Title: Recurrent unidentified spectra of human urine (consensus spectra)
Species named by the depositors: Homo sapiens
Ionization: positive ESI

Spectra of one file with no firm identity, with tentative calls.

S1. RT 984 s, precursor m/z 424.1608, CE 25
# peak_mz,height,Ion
121.0648,36,
137.0595,35,
231.1016,1000,C14H15O3+
248.1268,73,
255.1014,75,C16H15O3+
262.1431,30,
Result: Tentatively O=C(O)C1OC(Oc2cc(O)cc(CCc3cccc(O)c3)c2)C(O)C(O)C1O or a related isomer (C20H22O9, [M+NH4]+). (p = 0.52).
Structure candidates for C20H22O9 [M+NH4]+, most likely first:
28% O=C(O)C1OC(Oc2cccc(CCc3cc(O)cc(O)c3)c2)C(O)C(O)C1O
19% O=C(O)C1OC(Oc2cc(O)cc(CCc3cccc(O)c3)c2)C(O)C(O)C1O
11% O=C(O)C1OC(Oc2cc(O)cc(CCc3ccccc3O)c2)C(O)C(O)C1O
7% dihydroresveratrol-3-O-glucuronide, O=C(O)C1OC(Oc2cc(O)cc(CCc3ccc(O)cc3)c2)C(O)C(O)C1O
35% none of these

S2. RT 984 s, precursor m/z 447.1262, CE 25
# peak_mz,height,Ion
88.0394,100,C3H6NO2+
130.0502,252,C5H8NO3+
162.0222,158,C5H8NO3S+
182.0273,93,C8H8NO2S+
228.0326,149,C9H10NO4S+
229.0353,141,
260.0049,272,C9H10NO4S2+
270.0620,154,
271.0952,126,
312.0728,284,C14H18NO3S2+
316.0671,199,C13H18NO4S2+
328.0313,194,C13H14NO5S2+
358.0783,571,C15H20NO5S2+
447.1264,1000,C18H27N2O7S2+ precursor
Result: Ion C18H27N2O7S2+, likely [M+H]+ of C18H26N2O7S2; structure open. This scan alone may not settle the call. (p = 0.88)

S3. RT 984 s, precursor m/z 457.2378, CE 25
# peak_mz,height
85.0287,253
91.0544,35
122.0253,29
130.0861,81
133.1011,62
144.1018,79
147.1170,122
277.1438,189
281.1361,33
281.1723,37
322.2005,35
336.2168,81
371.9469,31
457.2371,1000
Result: By mass alone: 147.1170 C11H15+, 144.1018 C7H14NO2+, 133.1011 C10H13+, 130.0861 C6H12NO2+, 91.0544 C7H7+, 85.0287 C4H5O2+.

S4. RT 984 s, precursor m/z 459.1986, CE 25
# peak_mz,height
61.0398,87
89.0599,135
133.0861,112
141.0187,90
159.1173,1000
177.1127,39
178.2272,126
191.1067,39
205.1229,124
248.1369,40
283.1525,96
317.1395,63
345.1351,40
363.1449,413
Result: By mass alone: 159.1173 C12H15+, 141.0187 C6H5O4+, 133.0861 C6H13O3+, 89.0599 C4H9O2+.

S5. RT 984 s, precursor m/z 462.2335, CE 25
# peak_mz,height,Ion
85.0286,286,C4H5O2+
222.1274,106,C16H16N+
224.1428,34,C16H18N+
226.1225,170,C15H16NO+
227.1279,225,C12H19O4+
261.0602,78,C10H13O8+
268.0504,46,
268.1337,86,
286.1078,45,
286.1428,37,
286.2013,59,C15H28NO4+
416.1703,31,
444.2217,40,
462.2331,1000,C21H36NO10+ precursor
Result: Ion C21H36NO10+, likely [M+H]+ of C21H35NO10; structure open. (p = 0.72)

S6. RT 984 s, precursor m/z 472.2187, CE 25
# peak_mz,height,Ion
85.0285,41,C4H5O2+
145.0499,55,C6H9O4+
165.0913,1000,C10H13O2+
261.1487,167,C16H21O3+
279.1593,356,C16H23O4+
296.1267,32,
297.1674,42,
Result: Likely alpha-CEHC glucuronide, Cc1c(C)c2c(c(C)c1OC1OC(C(=O)O)C(O)C(O)C1O)CCC(C)(CCC(=O)O)O2 or a close isomer (C22H30O10, [M+NH4]+). Class: Organooxygen compounds. (p = 0.83).
Structure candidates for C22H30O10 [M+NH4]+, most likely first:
35% alpha-CEHC glucuronide, Cc1c(C)c2c(c(C)c1OC1OC(C(=O)O)C(O)C(O)C1O)CCC(C)(CCC(=O)O)O2
65% none of these

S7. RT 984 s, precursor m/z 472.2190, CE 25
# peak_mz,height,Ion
85.0287,37,
87.9012,33,
127.0757,42,C7H11O2+
158.0076,33,
165.0915,1000,C10H13O2+
178.2269,55,
239.2472,35,
261.1494,154,C16H21O3+
279.1600,385,C16H23O4+
326.2327,34,
361.4057,31,
393.6560,31,
464.8175,33,
Result: Likely alpha-CEHC glucuronide, Cc1c(C)c2c(c(C)c1OC1OC(C(=O)O)C(O)C(O)C1O)CCC(C)(CCC(=O)O)O2 or a close isomer (C22H30O10, [M+NH4]+). Class: Organooxygen compounds. (p = 0.84).
Structure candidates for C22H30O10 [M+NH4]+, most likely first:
35% alpha-CEHC glucuronide, Cc1c(C)c2c(c(C)c1OC1OC(C(=O)O)C(O)C(O)C1O)CCC(C)(CCC(=O)O)O2
65% none of these

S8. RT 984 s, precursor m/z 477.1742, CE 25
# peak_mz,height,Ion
89.0599,34,
301.1417,1000,C16H22NaO4+
303.1713,36,
Result: Ion C22H30NaO10+, likely [M+Na]+ of C22H30O10; structure open. (p = 0.87)

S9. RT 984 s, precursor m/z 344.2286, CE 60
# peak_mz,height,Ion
56.9647,170,
62.0245,65,
67.0544,71,C5H7+
84.9597,155,
85.0283,151,C4H5O2+
89.0598,1000,C4H9O2+ from *CCOCCO
108.0807,156,
143.0727,176,
147.9907,67,
158.0963,183,C11H12N+
158.9274,61,
168.0808,88,
175.8726,60,
305.0520,67,
Result: Likely heptaethylene glycol, OCCOCCOCCOCCOCCOCCOCCO (C14H30O8, [M+NH4]+). (p = 0.87).
Structure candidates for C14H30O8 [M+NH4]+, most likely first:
87% heptaethylene glycol, OCCOCCOCCOCCOCCOCCOCCO
13% none of these

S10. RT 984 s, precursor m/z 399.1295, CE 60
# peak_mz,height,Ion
85.0284,32,
95.0493,1000,C6H7O+
Result: The ion is C18H23O10+. This scan alone may not settle the call. (p = 0.95)

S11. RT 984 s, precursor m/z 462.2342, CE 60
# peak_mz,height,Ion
55.0543,47,C4H7+
69.0335,41,C4H5O+
69.0700,33,
71.0129,54,C3H3O2+
85.0286,1000,C4H5O2+
144.1017,37,
247.2276,31,
Result: Tentative composition C21H36NO10+. (p = 0.77)

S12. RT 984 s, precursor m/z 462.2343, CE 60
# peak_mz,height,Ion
55.0542,73,C4H7+
57.0336,35,
69.0336,41,C4H5O+
71.0128,41,C3H3O2+
85.0286,1000,C4H5O2+
97.0286,33,
144.1019,53,C7H14NO2+
151.0756,30,
Result: Tentative composition C21H36NO10+. (p = 0.77)

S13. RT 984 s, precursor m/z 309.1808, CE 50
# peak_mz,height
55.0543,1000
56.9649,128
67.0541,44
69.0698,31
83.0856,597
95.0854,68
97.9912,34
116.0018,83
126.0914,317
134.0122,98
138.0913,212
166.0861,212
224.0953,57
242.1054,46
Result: By mass alone: 138.0913 C8H12NO+, 126.0914 C7H12NO+, 95.0854 C7H11+, 83.0856 C6H11+, 55.0543 C4H7+. Formula candidates: C16H25N2O4+ (score 0.27, explains 77%).

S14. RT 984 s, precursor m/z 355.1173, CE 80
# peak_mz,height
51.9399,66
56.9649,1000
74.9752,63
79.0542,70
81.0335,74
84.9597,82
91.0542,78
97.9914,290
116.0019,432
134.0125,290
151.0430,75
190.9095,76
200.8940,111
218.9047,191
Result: Tentative composition C20H19O6+. This ion alone may not settle the call. Some main peaks are unassigned, so the spectrum may be mixed.

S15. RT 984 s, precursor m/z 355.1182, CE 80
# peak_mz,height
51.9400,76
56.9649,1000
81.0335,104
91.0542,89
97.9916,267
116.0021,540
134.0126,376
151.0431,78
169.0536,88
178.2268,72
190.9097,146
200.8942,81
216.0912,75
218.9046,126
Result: Tentative composition C20H19O6+. This ion alone may not settle the call. Some main peaks are unassigned, so the spectrum may be mixed.

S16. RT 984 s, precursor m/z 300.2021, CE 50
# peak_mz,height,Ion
55.0542,51,C4H7+
56.9648,164,
84.9597,53,
89.0599,1000,C4H9O2+
91.0542,49,C7H7+
102.9701,65,
107.0700,46,C4H11O3+
131.0859,56,C10H11+
133.0857,48,C6H13O3+
133.1010,83,C10H13+
194.9080,74,
199.0754,209,
212.9554,47,
249.9072,46,
Result: [M+NH4]+ of C12H26O7; best candidate, uncertain: Hexaethylene glycol, OCCOCCOCCOCCOCCOCCO. (p = 0.54).
Structure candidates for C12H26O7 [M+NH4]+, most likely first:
54% Hexaethylene glycol, OCCOCCOCCOCCOCCOCCO
46% none of these

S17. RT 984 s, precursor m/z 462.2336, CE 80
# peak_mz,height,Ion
55.0542,82,C4H7+
56.9647,63,
57.0335,63,C3H5O+
59.9975,34,
67.9021,33,
71.0127,78,C3H3O2+
79.0541,39,
84.0808,45,C5H10N+
85.0286,1000,C4H5O2+
91.0541,71,C7H7+
105.0689,32,
144.1015,34,
155.9978,32,
271.8474,36,
Result: Tentative composition C21H36NO10+. (p = 0.77)

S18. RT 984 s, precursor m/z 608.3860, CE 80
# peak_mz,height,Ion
56.9648,59,
73.0284,65,C3H5O2+
73.0648,49,C4H9O+
87.0443,223,C4H7O2+
89.0599,1000,C4H9O2+ from *CCOCCO
Result: Likely HO-PEG13-OH, OCCOCCOCCOCCOCCOCCOCCOCCOCCOCCOCCOCCOCCO (C26H54O14, [M+NH4]+). (p = 0.84).
Structure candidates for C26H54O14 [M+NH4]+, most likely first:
84% HO-PEG13-OH, OCCOCCOCCOCCOCCOCCOCCOCCOCCOCCOCCOCCOCCO
16% none of these

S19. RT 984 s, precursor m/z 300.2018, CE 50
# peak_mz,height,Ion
56.9648,66,
84.9596,144,
89.0598,1000,C4H9O2+
123.0440,66,C7H7O2+
146.1047,52,
204.7581,44,
210.9035,43,
215.0225,48,
219.9283,47,
290.0853,40,
Result: [M+NH4]+ of C12H26O7; best candidate, uncertain: Hexaethylene glycol, OCCOCCOCCOCCOCCOCCO. This scan alone may not settle the call. (p = 0.58).
Structure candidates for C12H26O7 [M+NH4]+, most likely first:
58% Hexaethylene glycol, OCCOCCOCCOCCOCCOCCO
42% none of these

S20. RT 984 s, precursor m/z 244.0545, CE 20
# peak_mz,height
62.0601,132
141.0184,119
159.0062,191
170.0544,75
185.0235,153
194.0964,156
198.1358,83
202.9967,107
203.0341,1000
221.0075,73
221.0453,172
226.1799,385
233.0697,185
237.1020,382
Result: By mass alone: 62.0601 C2H8NO+.

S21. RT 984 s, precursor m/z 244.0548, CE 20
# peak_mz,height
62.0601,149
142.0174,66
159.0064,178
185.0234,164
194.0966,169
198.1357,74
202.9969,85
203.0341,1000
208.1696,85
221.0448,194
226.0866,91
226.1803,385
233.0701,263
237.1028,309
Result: By mass alone: 62.0601 C2H8NO+.

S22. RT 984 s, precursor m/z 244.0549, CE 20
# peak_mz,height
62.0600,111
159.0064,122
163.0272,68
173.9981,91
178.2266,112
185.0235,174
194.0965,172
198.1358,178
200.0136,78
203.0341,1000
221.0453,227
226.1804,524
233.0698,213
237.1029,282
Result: By mass alone: 62.0600 C2H8NO+.

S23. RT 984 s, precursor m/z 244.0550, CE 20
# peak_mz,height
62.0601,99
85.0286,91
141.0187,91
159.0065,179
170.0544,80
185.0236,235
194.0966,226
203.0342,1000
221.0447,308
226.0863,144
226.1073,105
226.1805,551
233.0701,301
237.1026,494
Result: By mass alone: 141.0187 C6H5O4+, 85.0286 C4H5O2+, 62.0601 C2H8NO+.

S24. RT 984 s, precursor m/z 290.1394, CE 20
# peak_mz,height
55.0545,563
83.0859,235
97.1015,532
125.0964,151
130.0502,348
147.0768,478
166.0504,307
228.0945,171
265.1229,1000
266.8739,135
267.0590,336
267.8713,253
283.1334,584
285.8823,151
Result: Ion C16H20NO4+, likely [M+H]+ of C16H19NO4; structure open. Some main peaks are unassigned, so the spectrum may be mixed.

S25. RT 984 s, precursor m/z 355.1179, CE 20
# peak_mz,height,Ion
91.0574,41,
265.1227,627,C18H17O2+
266.1069,42,
283.1333,1000,C18H19O3+
285.0101,76,
290.8900,34,
301.1439,156,
308.9005,215,
309.1129,40,C19H17O4+
327.1234,109,C19H19O5+
331.9165,69,
Result: Tentative composition C20H19O6+. (p = 0.55)

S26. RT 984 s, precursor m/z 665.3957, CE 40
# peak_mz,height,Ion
79.0496,43,
87.0440,142,C4H7O2+
89.0599,1000,C4H9O2+
90.9908,35,
101.0596,67,C5H9O2+
133.0861,344,C6H13O3+
178.2279,79,
182.0172,36,
252.9979,38,
265.1234,37,
314.8846,34,
382.9736,35,
Result: Tentative composition C29H61O16+. (p = 0.56).
Structure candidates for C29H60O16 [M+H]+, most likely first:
5% OCCOCCOCCOCCOCCOCCOCCOCC(O)COCCOCCOCCOCCOCCOCCO (in silico)
3% OCCOCCOCCOCCOCCOCCOCCOCCOCCOCCOCCOCCOCCOCC(O)CO (in silico)
3% OCCOCCOCCOCCOCCOCCOCCOCOCCOCCOCCOCCOCCOCCOCCO (in silico)
89% none of these

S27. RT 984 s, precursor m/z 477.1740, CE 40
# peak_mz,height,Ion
89.0598,46,C4H9O2+
301.1417,1000,C16H22NaO4+
Result: Ion C22H30NaO10+, likely [M+Na]+ of C22H30O10; structure open. (p = 0.86)

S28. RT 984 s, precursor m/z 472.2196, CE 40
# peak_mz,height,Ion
158.8304,33,
165.0913,1000,C10H13O2+
193.1200,33,
294.9438,31,
315.0534,37,
335.1300,31,
347.7174,32,
353.8225,33,
Result: Tentative composition C22H34NO10+. This scan alone may not settle the call. (p = 0.69).
Structure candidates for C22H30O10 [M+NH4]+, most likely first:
11% alpha-CEHC glucuronide, Cc1c(C)c2c(c(C)c1OC1OC(C(=O)O)C(O)C(O)C1O)CCC(C)(CCC(=O)O)O2
89% none of these

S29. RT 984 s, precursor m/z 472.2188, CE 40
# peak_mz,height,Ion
165.0914,1000,C10H13O2+
261.1492,41,C16H21O3+
296.0750,31,
Result: Likely alpha-CEHC glucuronide, Cc1c(C)c2c(c(C)c1OC1OC(C(=O)O)C(O)C(O)C1O)CCC(C)(CCC(=O)O)O2 or a close isomer (C22H30O10, [M+NH4]+). (p = 0.83).
Structure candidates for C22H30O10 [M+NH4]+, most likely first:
35% alpha-CEHC glucuronide, Cc1c(C)c2c(c(C)c1OC1OC(C(=O)O)C(O)C(O)C1O)CCC(C)(CCC(=O)O)O2
65% none of these
